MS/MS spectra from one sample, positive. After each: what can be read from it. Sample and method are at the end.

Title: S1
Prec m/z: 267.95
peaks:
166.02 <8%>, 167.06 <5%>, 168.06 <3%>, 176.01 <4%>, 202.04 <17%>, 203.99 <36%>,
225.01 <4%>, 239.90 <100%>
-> Reads as inorganic or metal-containing ion. This scan alone may not settle the call. Eluted at 0.5 min. Energy setting: 35.

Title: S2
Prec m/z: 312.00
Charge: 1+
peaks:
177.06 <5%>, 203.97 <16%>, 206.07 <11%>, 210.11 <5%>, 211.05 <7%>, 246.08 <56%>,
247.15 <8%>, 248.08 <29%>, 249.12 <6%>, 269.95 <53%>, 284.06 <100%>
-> Reads as inorganic or metal-containing ion. This scan alone may not settle the call. Eluted at 0.4 min. Energy setting: 35.

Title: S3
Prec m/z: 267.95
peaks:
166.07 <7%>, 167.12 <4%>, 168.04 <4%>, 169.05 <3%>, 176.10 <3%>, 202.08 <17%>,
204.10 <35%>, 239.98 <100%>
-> Reads as inorganic or metal-containing ion. This scan alone may not settle the call. Eluted at 0.6 min. Energy setting: 35.

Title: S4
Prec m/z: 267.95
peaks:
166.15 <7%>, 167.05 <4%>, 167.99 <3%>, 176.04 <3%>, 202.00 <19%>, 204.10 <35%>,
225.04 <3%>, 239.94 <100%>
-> Reads as inorganic or metal-containing ion. Eluted at 0.5 min. Energy setting: 35.

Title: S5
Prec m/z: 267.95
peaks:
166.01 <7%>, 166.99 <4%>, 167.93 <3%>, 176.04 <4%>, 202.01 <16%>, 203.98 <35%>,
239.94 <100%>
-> Reads as inorganic or metal-containing ion. This scan alone may not settle the call. Eluted at 0.4 min. Energy setting: 35.

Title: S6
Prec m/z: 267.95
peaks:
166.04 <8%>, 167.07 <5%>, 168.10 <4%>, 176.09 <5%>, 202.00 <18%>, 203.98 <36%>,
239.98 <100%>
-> Reads as inorganic or metal-containing ion. This scan alone may not settle the call. Eluted at 0.7 min. Energy setting: 35.

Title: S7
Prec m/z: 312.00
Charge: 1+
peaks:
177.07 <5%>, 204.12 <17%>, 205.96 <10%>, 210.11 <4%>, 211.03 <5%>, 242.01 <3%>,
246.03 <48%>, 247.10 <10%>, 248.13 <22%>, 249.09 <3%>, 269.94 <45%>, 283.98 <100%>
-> Reads as inorganic or metal-containing ion. Eluted at 0.5 min. Energy setting: 35.

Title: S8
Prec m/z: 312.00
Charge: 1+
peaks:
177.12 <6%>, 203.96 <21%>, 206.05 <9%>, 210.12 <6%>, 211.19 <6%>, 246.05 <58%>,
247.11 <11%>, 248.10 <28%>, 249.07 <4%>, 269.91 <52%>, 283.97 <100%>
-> Reads as inorganic or metal-containing ion. This scan alone may not settle the call. Eluted at 0.7 min. Energy setting: 35.

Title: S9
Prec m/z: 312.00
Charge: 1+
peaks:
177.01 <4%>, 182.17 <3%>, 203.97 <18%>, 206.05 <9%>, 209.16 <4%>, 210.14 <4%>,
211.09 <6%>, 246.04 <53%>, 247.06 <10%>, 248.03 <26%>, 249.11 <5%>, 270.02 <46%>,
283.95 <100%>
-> Reads as inorganic or metal-containing ion. This scan alone may not settle the call. Eluted at 0.5 min. Energy setting: 35.

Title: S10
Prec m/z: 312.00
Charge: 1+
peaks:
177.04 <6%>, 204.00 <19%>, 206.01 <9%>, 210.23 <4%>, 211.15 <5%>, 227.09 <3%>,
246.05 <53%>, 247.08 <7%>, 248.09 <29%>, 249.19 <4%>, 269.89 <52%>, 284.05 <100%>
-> Reads as inorganic or metal-containing ion. This scan alone may not settle the call. Eluted at 0.7 min. Energy setting: 35.

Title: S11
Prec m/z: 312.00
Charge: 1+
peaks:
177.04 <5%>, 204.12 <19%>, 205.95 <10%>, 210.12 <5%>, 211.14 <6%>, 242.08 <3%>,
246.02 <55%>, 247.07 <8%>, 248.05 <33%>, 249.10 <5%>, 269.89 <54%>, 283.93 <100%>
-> Reads as inorganic or metal-containing ion. This scan alone may not settle the call. Eluted at 0.6 min. Energy setting: 35.

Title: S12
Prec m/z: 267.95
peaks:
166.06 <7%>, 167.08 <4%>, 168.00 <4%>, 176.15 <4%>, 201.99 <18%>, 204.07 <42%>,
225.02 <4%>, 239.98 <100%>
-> Reads as inorganic or metal-containing ion. This scan alone may not settle the call. Eluted at 0.5 min. Energy setting: 35.

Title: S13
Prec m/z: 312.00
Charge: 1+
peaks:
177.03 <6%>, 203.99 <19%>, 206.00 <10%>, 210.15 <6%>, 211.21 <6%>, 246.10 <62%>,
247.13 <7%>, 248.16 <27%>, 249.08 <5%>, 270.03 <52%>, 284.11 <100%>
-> Reads as inorganic or metal-containing ion. This scan alone may not settle the call. Eluted at 0.6 min. Energy setting: 35.

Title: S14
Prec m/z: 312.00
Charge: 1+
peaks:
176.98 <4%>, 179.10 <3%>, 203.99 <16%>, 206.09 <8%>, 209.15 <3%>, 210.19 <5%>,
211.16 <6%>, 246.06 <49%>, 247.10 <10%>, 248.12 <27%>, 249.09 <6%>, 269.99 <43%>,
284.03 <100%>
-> Reads as inorganic or metal-containing ion. This scan alone may not settle the call. Eluted at 0.5 min. Energy setting: 35.

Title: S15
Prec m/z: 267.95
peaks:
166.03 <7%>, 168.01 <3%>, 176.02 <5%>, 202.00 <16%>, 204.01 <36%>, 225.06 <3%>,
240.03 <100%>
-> Reads as inorganic or metal-containing ion. This scan alone may not settle the call. Eluted at 0.6 min. Energy setting: 35.

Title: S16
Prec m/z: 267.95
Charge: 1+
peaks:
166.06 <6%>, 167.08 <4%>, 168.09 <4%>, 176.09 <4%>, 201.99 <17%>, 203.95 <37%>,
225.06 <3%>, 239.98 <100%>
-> Reads as inorganic or metal-containing ion. Eluted at 0.5 min. Energy setting: 35.

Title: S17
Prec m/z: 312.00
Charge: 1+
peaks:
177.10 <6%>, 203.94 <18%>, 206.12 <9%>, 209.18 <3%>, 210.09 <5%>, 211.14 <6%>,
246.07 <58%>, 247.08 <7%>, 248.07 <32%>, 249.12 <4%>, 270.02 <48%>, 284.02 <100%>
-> Reads as inorganic or metal-containing ion. This scan alone may not settle the call. Eluted at 0.6 min. Energy setting: 35.

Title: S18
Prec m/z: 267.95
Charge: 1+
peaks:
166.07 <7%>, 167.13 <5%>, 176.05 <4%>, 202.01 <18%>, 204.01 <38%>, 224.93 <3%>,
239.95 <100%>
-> Reads as inorganic or metal-containing ion. This scan alone may not settle the call. Eluted at 0.6 min. Energy setting: 35.

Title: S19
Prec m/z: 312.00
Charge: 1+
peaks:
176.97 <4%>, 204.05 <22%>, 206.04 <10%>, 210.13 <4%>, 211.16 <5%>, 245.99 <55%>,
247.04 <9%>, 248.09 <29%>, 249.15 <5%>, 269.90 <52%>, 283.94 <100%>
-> Reads as inorganic or metal-containing ion. This scan alone may not settle the call. Eluted at 0.5 min. Energy setting: 35.

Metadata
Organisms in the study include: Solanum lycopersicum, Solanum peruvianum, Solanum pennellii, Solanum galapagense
Mass spectrometer: LTQ-FT (Thermo Fisher Scientific)
Sample metadata: organism: Solanum lycopersicum; tissue: fruit; cultivar: Furikoma
Study: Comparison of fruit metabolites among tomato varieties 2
